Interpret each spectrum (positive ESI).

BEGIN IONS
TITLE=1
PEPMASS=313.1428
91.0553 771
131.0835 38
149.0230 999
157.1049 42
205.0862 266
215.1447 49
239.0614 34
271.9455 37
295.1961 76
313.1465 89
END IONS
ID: Likely Benzyl butyl phthalate, CCCCOC(=O)c1ccccc1C(=O)OCc1ccccc1 or a close isomer (C19H20O4, [M+H]+). Class: Benzene and substituted derivatives. tR 1.2 min.
Peak assignments: 91.0553 = C7H7+ | 149.0230 = C8H5O3+ | 205.0862 = C12H13O3+ | 215.1447 = C15H19O+ loss of C4H2O3 | 313.1465 = C19H21O4+ (precursor)
Candidates for C19H20O4 [M+H]+, with the chance of each: Benzyl butyl phthalate, CCCCOC(=O)c1ccccc1C(=O)OCc1ccccc1 (0.44) | none of these (0.56)

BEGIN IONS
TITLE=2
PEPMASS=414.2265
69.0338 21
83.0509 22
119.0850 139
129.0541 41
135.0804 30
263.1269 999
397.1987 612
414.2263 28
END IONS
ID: C24H32NO5+; most likely C24H28O5 as [M+NH4]+. No structure assigned. tR 1.2 min.
Peak assignments: 119.0850 = C9H11+ | 129.0541 = C6H9O3+ | 263.1269 = C15H19O4+ | 414.2263 = C24H32NO5+ (precursor)

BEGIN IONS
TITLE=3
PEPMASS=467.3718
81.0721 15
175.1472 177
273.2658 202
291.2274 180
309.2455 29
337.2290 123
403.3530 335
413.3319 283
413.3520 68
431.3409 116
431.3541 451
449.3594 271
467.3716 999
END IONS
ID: Ion formula probably C28H51O5+. This scan alone may not settle the call. tR 1.2 min.

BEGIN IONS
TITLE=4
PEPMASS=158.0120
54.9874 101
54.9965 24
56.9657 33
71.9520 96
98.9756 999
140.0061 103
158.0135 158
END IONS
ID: Reads as inorganic or metal-containing ion. tR 1.2 min.

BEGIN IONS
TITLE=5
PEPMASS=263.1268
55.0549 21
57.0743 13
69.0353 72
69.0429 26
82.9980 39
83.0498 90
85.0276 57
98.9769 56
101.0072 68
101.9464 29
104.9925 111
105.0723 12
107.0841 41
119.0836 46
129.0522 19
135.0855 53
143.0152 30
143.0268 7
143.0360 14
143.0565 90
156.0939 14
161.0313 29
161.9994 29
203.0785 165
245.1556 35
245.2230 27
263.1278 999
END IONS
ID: Ion formula probably C15H19O4+. This scan alone may not settle the call. tR 1.2 min.

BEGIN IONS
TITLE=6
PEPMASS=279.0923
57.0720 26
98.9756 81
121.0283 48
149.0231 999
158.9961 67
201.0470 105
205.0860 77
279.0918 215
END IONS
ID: Composition C18H16OP+; not identified further. Much of the strong signal is not assigned to this ion. tR 1.2 min.

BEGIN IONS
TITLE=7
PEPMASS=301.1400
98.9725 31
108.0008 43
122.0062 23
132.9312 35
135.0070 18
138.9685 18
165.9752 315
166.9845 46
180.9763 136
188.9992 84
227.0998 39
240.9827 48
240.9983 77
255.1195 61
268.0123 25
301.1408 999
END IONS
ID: Ion formula probably C16H22NaO4+. tR 1.2 min.

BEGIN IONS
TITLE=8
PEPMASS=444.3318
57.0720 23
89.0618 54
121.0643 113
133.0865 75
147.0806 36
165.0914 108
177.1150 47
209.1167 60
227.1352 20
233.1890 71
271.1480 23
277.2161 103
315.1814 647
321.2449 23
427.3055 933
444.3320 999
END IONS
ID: [M+NH4]+ of C24H42O6, probably CC(C)(C)CC(C)(C)c1ccc(OCCOCCOCCOCCOCCO)cc1. Class: Benzene and substituted derivatives. tR 1.2 min.
Peak assignments: 121.0643 = C8H9O+ | 165.0914 = C10H13O2+ | 209.1167 = C12H17O3+ | 233.1890 = C16H25O+ | 315.1814 = C16H27O6+ | 427.3055 = C24H43O6+ loss of NH3 | 444.3320 = C24H46NO6+ (precursor)
Candidates for C24H42O6 [M+NH4]+, with the chance of each: CC(C)(C)CC(C)(C)c1ccc(OCCOCCOCCOCCOCCO)cc1 (0.74) | CCCCCC(C)(C)c1ccc(OCCOCCOCCOCCOCCO)cc1 (0.05) | none of these (0.21)

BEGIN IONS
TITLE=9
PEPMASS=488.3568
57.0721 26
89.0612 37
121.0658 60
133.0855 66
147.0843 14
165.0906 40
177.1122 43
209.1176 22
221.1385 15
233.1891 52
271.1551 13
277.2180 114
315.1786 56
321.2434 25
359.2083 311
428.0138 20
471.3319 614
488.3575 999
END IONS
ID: [M+NH4]+ of C26H46O7, probably CC(C)(C)CC(C)(C)c1ccc(OCCOCCOCCOCCOCCOCCO)cc1. Class: Benzene and substituted derivatives. tR 1.3 min.
Peak assignments: 121.0658 = C8H9O+ | 165.0906 = C10H13O2+ | 233.1891 = C16H25O+ | 315.1786 = C16H27O6+ | 359.2083 = C18H31O7+ | 471.3319 = C26H47O7+ loss of NH3 | 488.3575 = C26H50NO7+ (precursor)
Candidates for C26H46O7 [M+NH4]+, with the chance of each: CC(C)(C)CC(C)(C)c1ccc(OCCOCCOCCOCCOCCOCCO)cc1 (0.78) | none of these (0.22)

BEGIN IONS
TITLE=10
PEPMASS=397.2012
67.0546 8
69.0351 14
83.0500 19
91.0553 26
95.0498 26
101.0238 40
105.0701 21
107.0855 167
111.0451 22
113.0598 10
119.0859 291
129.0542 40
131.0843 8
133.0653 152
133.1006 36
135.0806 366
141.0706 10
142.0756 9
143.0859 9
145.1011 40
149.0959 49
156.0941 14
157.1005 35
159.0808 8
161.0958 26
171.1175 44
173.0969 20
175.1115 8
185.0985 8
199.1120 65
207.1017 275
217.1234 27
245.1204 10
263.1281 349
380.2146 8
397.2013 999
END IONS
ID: Ion formula probably C24H29O5+. tR 1.3 min.
Peak assignments: 83.0500 = C5H7O+ | 91.0553 = C7H7+ | 95.0498 = C6H7O+ | 101.0238 = C4H5O3+ | 105.0701 = C8H9+ | 107.0855 = C8H11+ | 111.0451 = C6H7O2+ | 119.0859 = C9H11+ | 129.0542 = C6H9O3+ | 133.0653 = C9H9O+ | 133.1006 = C10H13+ | 135.0806 = C9H11O+ | 145.1011 = C11H13+ | 149.0959 = C10H13O+ | 157.1005 = C12H13+ | 161.0958 = C11H13O+ | 171.1175 = C13H15+ | 173.0969 = C12H13O+ | 199.1120 = C14H15O+ | 207.1017 = C12H15O3+ | 217.1234 = C14H17O2+ | 263.1281 = C15H19O4+ | 397.2013 = C24H29O5+ (precursor)
Candidates for C24H30O6 [M+H-H2O]+, with the chance of each: Dimethyldibenzylidene sorbitol, Cc1ccc(C2OC3COC(c4ccc(C)c(C)c4)OC3C(C(O)CO)O2)cc1C (0.10) | Cc1cc(C)cc(C2OC3COC(c4cc(C)cc(C)c4)OC3C(C(O)CO)O2)c1 (0.03) | none of these (0.87)

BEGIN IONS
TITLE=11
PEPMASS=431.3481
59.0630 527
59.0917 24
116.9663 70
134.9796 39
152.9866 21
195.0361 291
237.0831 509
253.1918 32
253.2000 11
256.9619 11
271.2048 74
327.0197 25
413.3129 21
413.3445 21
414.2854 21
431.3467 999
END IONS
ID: Composition C23H47N2O5+; not identified further. Another ion of the same compound would help confirm this. Much of the strong signal is not assigned to this ion. tR 1.3 min.

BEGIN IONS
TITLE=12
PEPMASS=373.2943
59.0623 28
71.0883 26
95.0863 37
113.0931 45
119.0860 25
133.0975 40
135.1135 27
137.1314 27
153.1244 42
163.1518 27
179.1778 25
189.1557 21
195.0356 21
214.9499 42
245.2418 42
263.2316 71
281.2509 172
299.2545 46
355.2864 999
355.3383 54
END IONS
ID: Ion formula probably C21H41O5+. Another ion of the same compound would help confirm this. tR 1.3 min.
Peak assignments: 355.2864 = C21H39O4+ loss of H2O

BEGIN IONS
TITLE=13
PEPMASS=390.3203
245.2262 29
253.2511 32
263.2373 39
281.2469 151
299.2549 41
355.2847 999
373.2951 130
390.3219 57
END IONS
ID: C21H44NO5+; most likely C21H40O5 as [M+NH4]+. No structure assigned. Class: Glycerolipids. tR 1.3 min.
Peak assignments: 281.2469 = C18H33O2+ | 355.2847 = C21H39O4+ loss of H2O + NH3 | 373.2951 = C21H41O5+ loss of NH3 | 390.3219 = C21H44NO5+ (precursor)

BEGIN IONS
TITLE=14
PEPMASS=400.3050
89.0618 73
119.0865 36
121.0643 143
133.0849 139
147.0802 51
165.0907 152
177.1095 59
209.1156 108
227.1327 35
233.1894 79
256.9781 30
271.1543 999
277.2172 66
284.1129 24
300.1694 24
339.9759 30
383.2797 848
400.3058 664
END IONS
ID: Tentatively Triton X-45(n=4), CC(C)(C)CC(C)(C)c1ccc(OCCOCCOCCOCCO)cc1 (C22H38O5, [M+NH4]+). Class: Benzene and substituted derivatives. tR 1.3 min.
Peak assignments: 121.0643 = C8H9O+ | 147.0802 = C10H11O+ | 165.0907 = C10H13O2+ | 271.1543 = C14H23O5+ | 383.2797 = C22H39O5+ loss of NH3 | 400.3058 = C22H42NO5+ (precursor)
Candidates for C22H38O5 [M+NH4]+, with the chance of each: Triton X-45(n=4), CC(C)(C)CC(C)(C)c1ccc(OCCOCCOCCOCCO)cc1 (0.69) | CCCCCC(C)(C)c1ccc(OCCOCCOCCOCCO)cc1 (0.03) | none of these (0.28)

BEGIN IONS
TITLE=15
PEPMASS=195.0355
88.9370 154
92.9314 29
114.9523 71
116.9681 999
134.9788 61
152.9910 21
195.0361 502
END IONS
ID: Reads as inorganic or metal-containing ion. tR 1.4 min.

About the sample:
Source: Homo sapiens
Study design: Fasted plasma from bipolar disorder patients and healthy controls was profiled by lipidomics after a 7-day diet journaling period. The aim is to find differences in lipid concentrations between bipolar and control subjects while correcting for diet, age, gender and medication.
Clinical group: healthy control
Method: positive mode QTOF
Material: fasted plasma
Dataset: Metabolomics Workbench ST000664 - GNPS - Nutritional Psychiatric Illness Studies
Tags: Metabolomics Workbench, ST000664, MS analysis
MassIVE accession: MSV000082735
